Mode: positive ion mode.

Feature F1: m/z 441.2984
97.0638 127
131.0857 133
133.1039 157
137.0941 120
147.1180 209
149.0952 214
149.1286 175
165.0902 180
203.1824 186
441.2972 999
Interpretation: Tentative composition C28H41O4+. Observed at 575 s.

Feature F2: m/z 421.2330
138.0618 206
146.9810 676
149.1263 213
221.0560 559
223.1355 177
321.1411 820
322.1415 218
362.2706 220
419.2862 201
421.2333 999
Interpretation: [M+Na]+ of C18H39O7P; best candidate, uncertain: Tri(butoxyethyl)phosphate, CCCCOCCOP(=O)(OCCOCCCC)OCCOCCCC. Observed at 578 s.

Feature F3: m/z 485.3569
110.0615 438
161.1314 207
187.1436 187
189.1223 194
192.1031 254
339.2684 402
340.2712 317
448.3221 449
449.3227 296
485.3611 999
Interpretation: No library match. Formula: undetermined. By mass alone: 161.1314 C12H17+. Observed at 574 s.

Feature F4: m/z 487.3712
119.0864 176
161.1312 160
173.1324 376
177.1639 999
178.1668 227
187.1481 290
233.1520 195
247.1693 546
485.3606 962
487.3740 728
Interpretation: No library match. Formula: undetermined. By mass alone: 173.1324 C13H17+. Observed at 569 s.

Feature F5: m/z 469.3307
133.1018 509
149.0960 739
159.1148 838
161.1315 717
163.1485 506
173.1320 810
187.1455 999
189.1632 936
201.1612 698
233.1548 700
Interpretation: Tentative composition C30H45O4+. Estimated probability 0.55. Observed at 569 s.
Peak assignments: m/z 133.1018 C10H13+; m/z 149.0960 C10H13O+; m/z 161.1315 C12H17+; m/z 163.1485 C12H19+; m/z 173.1320 C13H17+; m/z 189.1632 C14H21+

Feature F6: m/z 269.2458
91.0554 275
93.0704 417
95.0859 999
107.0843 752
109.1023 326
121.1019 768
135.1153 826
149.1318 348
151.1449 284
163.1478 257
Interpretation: Ion formula C17H33O2+; adduct and structure open. Observed at 547 s.

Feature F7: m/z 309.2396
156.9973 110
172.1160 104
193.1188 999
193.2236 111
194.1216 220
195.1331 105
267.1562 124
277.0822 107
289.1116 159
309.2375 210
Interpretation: Tentative composition C19H33O3+. This scan alone may not settle the call. Some main peaks are unassigned, so the spectrum may be mixed. Observed at 548 s.

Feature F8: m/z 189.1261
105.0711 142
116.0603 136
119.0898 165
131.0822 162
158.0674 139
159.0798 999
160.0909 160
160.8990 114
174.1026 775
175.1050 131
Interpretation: Tentative composition C13H17O+. Estimated probability 0.79. Observed at 553 s.
Peak assignments: m/z 159.0798 C11H11O+

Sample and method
Organisms in the study include: Homo sapiens, Rattus norvegicus
Mass spectrometer: maXis
Preparation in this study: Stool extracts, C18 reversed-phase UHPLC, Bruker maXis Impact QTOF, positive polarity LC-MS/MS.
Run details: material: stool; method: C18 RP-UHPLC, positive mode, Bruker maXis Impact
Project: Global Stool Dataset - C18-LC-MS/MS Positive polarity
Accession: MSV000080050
